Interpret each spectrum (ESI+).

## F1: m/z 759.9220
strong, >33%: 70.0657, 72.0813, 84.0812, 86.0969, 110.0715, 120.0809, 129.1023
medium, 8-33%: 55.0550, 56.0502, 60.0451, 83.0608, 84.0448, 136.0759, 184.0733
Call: By mass alone: 110.0715 C5H8N3+, 86.0969 C5H12N+, 84.0812 C5H10N+. Often a marker: 110.0715 (histidine immonium), 84.0812 (lysine or pipecolate immonium); isomers are possible. No formula scored well. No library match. Eluted at 2.6 min.

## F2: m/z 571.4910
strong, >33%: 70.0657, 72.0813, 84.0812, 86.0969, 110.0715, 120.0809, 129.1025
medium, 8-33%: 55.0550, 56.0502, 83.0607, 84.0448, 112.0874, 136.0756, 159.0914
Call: By mass alone: 86.0969 C5H12N+, 84.0812 C5H10N+, 70.0657 C4H8N+. Often a marker: 86.0969 (leucine or isoleucine immonium), 84.0812 (lysine or pipecolate immonium), 70.0657 (proline immonium); isomers are possible. No formula scored well. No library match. Eluted at 2.5 min.

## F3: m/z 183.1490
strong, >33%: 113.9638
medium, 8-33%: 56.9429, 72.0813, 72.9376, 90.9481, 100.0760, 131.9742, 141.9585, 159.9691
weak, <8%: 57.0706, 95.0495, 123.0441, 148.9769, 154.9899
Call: Likely inorganic or metal-containing ion. (p = 0.80). Eluted at 1.4 min.

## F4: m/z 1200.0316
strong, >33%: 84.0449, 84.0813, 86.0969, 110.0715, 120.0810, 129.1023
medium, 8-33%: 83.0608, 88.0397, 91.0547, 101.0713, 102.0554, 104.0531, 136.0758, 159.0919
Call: By mass alone: 110.0715 C5H8N3+, 86.0969 C5H12N+, 84.0813 C5H10N+. Often a marker: 110.0715 (histidine immonium), 86.0969 (leucine or isoleucine immonium), 84.0813 (lysine or pipecolate immonium); isomers are possible. No formula scored well. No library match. Eluted at 2.5 min.

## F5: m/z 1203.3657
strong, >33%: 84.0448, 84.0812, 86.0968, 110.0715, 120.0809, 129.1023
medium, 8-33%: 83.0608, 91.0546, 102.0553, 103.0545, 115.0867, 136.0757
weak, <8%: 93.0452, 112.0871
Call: By mass alone: 120.0809 C8H10N+, 110.0715 C5H8N3+, 84.0812 C5H10N+. Often a marker: 120.0809 (phenylalanine immonium), 110.0715 (histidine immonium), 84.0812 (lysine or pipecolate immonium); isomers are possible. No formula scored well. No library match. Eluted at 2.5 min.

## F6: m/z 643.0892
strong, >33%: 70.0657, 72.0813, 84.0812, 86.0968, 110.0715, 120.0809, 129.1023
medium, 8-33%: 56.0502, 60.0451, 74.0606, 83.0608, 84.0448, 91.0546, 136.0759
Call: By mass alone: 110.0715 C5H8N3+, 86.0968 C5H12N+, 70.0657 C4H8N+. Often a marker: 110.0715 (histidine immonium), 86.0968 (leucine or isoleucine immonium), 70.0657 (proline immonium); isomers are possible. No formula scored well. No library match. Eluted at 2.4 min.

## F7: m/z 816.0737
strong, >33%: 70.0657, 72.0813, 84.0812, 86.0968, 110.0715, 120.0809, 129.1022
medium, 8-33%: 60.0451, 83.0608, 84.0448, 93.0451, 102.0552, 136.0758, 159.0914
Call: By mass alone: 110.0715 C5H8N3+, 86.0968 C5H12N+, 84.0812 C5H10N+. Often a marker: 110.0715 (histidine immonium), 86.0968 (leucine or isoleucine immonium), 84.0812 (lysine or pipecolate immonium); isomers are possible. No formula scored well. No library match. Eluted at 2.5 min.

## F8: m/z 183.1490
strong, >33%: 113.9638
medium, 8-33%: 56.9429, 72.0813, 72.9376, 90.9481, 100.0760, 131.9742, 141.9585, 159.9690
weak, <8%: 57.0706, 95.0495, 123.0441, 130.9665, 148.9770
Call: Likely inorganic or metal-containing ion. (p = 0.80). Eluted at 0.6 min.

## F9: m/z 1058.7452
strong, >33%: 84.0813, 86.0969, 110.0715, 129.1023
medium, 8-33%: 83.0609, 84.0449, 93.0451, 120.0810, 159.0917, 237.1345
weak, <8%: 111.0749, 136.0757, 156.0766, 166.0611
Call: By mass alone: 110.0715 C5H8N3+, 86.0969 C5H12N+, 84.0813 C5H10N+. Often a marker: 110.0715 (histidine immonium), 86.0969 (leucine or isoleucine immonium), 84.0813 (lysine or pipecolate immonium); isomers are possible. No formula scored well. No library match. Eluted at 2.6 min.

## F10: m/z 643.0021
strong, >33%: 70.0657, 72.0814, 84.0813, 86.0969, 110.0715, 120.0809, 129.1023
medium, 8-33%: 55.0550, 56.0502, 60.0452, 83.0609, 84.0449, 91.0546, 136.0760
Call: By mass alone: 110.0715 C5H8N3+, 86.0969 C5H12N+, 84.0813 C5H10N+. Often a marker: 110.0715 (histidine immonium), 84.0813 (lysine or pipecolate immonium); isomers are possible. No formula scored well. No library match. Eluted at 2.5 min.

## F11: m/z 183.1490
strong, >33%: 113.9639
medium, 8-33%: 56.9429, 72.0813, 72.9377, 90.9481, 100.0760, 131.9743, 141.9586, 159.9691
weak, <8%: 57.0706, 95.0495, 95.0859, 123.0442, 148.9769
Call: Likely inorganic or metal-containing ion. (p = 0.80). Eluted at 1.8 min.

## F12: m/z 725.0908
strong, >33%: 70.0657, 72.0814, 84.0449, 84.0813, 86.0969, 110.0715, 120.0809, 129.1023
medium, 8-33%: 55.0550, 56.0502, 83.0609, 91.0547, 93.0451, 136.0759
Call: By mass alone: 110.0715 C5H8N3+, 84.0813 C5H10N+, 70.0657 C4H8N+. Often a marker: 110.0715 (histidine immonium), 84.0813 (lysine or pipecolate immonium), 70.0657 (proline immonium); isomers are possible. No formula scored well. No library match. Eluted at 2.5 min.

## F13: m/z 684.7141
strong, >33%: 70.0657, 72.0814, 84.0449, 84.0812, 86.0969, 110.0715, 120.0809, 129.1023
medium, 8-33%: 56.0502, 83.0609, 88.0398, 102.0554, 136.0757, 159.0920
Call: By mass alone: 86.0969 C5H12N+, 84.0812 C5H10N+, 70.0657 C4H8N+. Often a marker: 86.0969 (leucine or isoleucine immonium), 84.0812 (lysine or pipecolate immonium), 70.0657 (proline immonium); isomers are possible. No formula scored well. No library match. Eluted at 2.4 min.

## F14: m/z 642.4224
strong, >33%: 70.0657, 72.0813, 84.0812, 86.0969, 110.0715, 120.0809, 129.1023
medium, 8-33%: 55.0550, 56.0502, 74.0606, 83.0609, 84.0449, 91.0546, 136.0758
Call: By mass alone: 110.0715 C5H8N3+, 86.0969 C5H12N+, 84.0812 C5H10N+. Often a marker: 110.0715 (histidine immonium), 86.0969 (leucine or isoleucine immonium), 84.0812 (lysine or pipecolate immonium); isomers are possible. No formula scored well. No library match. Eluted at 2.4 min.

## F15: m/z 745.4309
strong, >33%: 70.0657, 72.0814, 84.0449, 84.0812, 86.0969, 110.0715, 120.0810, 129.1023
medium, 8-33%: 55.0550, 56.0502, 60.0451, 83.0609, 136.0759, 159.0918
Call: By mass alone: 86.0969 C5H12N+, 84.0812 C5H10N+, 70.0657 C4H8N+. Often a marker: 84.0812 (lysine or pipecolate immonium), 70.0657 (proline immonium); isomers are possible. No formula scored well. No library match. Eluted at 2.7 min.

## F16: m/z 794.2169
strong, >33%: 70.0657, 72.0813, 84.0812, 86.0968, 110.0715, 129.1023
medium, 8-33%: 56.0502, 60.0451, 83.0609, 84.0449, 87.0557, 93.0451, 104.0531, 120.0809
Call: By mass alone: 110.0715 C5H8N3+, 86.0968 C5H12N+, 84.0812 C5H10N+. Often a marker: 110.0715 (histidine immonium), 86.0968 (leucine or isoleucine immonium), 84.0812 (lysine or pipecolate immonium); isomers are possible. No formula scored well. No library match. Eluted at 2.6 min.

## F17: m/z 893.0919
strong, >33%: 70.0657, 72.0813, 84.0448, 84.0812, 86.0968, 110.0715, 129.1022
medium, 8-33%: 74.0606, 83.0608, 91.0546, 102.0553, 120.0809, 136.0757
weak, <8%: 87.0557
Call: By mass alone: 86.0968 C5H12N+, 84.0812 C5H10N+, 70.0657 C4H8N+. Often a marker: 86.0968 (leucine or isoleucine immonium), 84.0812 (lysine or pipecolate immonium), 70.0657 (proline immonium); isomers are possible. No formula scored well. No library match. Eluted at 2.5 min.

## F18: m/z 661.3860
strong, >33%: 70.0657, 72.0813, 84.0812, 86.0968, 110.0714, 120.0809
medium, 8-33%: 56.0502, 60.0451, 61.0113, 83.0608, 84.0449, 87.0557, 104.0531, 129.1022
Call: By mass alone: 110.0714 C5H8N3+, 86.0968 C5H12N+, 84.0812 C5H10N+. Often a marker: 110.0714 (histidine immonium), 86.0968 (leucine or isoleucine immonium), 84.0812 (lysine or pipecolate immonium); isomers are possible. No formula scored well. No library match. Eluted at 2.5 min.

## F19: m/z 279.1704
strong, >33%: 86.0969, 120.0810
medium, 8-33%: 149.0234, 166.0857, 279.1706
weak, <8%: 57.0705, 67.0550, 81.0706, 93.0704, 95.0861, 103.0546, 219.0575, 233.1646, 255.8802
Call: Fragments: 149.0234 C8H5O3+, 120.0810 C8H10N+, 86.0969 C5H12N+. [M+H]+ of C15H22N2O3; a weak lead is H-Ile-Phe, CCC(C)C(N)C(=O)NC(Cc1ccccc1)C(=O)O or something close to it. (p = 0.63). Eluted at 2.3 min.
Chance of each structure for C15H22N2O3 [M+H]+: H-Leu-Phe-OH, CC(C)CC(N)C(=O)NC(Cc1ccccc1)C(=O)O 12% | H-Phe-Leu-OH, CC(C)CC(NC(=O)C(N)Cc1ccccc1)C(=O)O 6% | H-Ile-Phe, CCC(C)C(N)C(=O)NC(Cc1ccccc1)C(=O)O 5% | Phenylalanylisoleucine, CCC(C)C(NC(=O)C(N)Cc1ccccc1)C(=O)O 3% | none of these 74%

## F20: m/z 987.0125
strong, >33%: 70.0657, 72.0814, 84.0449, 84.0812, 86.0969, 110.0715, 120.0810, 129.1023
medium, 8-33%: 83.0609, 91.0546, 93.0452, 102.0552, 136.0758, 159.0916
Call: By mass alone: 110.0715 C5H8N3+, 84.0812 C5H10N+, 70.0657 C4H8N+. Often a marker: 110.0715 (histidine immonium), 84.0812 (lysine or pipecolate immonium), 70.0657 (proline immonium); isomers are possible. No formula scored well. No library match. Eluted at 2.5 min.

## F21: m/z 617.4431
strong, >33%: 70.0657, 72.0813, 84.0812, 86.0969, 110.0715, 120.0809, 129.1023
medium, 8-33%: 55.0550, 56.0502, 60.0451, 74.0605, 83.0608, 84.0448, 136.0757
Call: By mass alone: 110.0715 C5H8N3+, 86.0969 C5H12N+, 70.0657 C4H8N+. Often a marker: 110.0715 (histidine immonium), 86.0969 (leucine or isoleucine immonium), 70.0657 (proline immonium); isomers are possible. No formula scored well. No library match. Eluted at 2.4 min.

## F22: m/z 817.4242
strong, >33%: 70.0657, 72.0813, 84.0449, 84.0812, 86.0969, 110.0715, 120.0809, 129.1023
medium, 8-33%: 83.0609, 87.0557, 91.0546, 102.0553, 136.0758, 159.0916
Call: By mass alone: 86.0969 C5H12N+, 84.0812 C5H10N+, 70.0657 C4H8N+. Often a marker: 84.0812 (lysine or pipecolate immonium), 70.0657 (proline immonium); isomers are possible. No formula scored well. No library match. Eluted at 2.6 min.

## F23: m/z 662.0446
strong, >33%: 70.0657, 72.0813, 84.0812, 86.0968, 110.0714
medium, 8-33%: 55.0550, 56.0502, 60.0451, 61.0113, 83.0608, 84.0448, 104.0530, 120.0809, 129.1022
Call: By mass alone: 110.0714 C5H8N3+, 86.0968 C5H12N+, 84.0812 C5H10N+. Often a marker: 110.0714 (histidine immonium), 86.0968 (leucine or isoleucine immonium), 84.0812 (lysine or pipecolate immonium); isomers are possible. No formula scored well. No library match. Eluted at 2.5 min.

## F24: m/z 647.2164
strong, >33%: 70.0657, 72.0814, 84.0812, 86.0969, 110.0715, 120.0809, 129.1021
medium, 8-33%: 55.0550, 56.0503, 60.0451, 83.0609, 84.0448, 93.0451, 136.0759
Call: By mass alone: 110.0715 C5H8N3+, 86.0969 C5H12N+, 70.0657 C4H8N+. Often a marker: 110.0715 (histidine immonium), 70.0657 (proline immonium); isomers are possible. No formula scored well. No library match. Eluted at 2.6 min.

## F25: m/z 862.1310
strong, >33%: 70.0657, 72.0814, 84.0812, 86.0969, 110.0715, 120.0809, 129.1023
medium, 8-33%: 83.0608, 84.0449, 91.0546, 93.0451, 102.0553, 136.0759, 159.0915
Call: By mass alone: 86.0969 C5H12N+, 84.0812 C5H10N+, 70.0657 C4H8N+. Often a marker: 84.0812 (lysine or pipecolate immonium), 70.0657 (proline immonium); isomers are possible. No formula scored well. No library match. Eluted at 2.7 min.

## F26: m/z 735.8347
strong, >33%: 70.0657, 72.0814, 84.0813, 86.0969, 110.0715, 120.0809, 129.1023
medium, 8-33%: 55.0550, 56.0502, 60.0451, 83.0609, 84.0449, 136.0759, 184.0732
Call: By mass alone: 86.0969 C5H12N+, 84.0813 C5H10N+, 70.0657 C4H8N+. Often a marker: 84.0813 (lysine or pipecolate immonium), 70.0657 (proline immonium); isomers are possible. No formula scored well. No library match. Eluted at 2.6 min.

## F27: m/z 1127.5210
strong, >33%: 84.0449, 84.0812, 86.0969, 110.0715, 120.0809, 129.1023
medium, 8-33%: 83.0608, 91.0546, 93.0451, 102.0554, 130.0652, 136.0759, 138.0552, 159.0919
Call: By mass alone: 110.0715 C5H8N3+, 86.0969 C5H12N+, 84.0812 C5H10N+. Often a marker: 110.0715 (histidine immonium), 84.0812 (lysine or pipecolate immonium); isomers are possible. No formula scored well. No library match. Eluted at 2.7 min.

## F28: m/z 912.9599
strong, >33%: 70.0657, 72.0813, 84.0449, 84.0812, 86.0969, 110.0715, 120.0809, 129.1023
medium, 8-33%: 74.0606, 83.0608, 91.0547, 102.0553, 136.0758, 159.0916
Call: By mass alone: 86.0969 C5H12N+, 84.0812 C5H10N+, 70.0657 C4H8N+. Often a marker: 86.0969 (leucine or isoleucine immonium), 84.0812 (lysine or pipecolate immonium), 70.0657 (proline immonium); isomers are possible. No formula scored well. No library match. Eluted at 2.5 min.

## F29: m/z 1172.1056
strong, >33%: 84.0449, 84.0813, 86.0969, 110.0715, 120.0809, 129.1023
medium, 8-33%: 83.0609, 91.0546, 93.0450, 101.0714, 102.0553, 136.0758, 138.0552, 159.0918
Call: By mass alone: 110.0715 C5H8N3+, 86.0969 C5H12N+, 84.0813 C5H10N+. Often a marker: 110.0715 (histidine immonium), 86.0969 (leucine or isoleucine immonium), 84.0813 (lysine or pipecolate immonium); isomers are possible. No formula scored well. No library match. Eluted at 2.5 min.

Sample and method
MS platform: Q Exactive Plus
Run details: run type: blank; method: C8 column, positive mode, Q Exactive Plus
Data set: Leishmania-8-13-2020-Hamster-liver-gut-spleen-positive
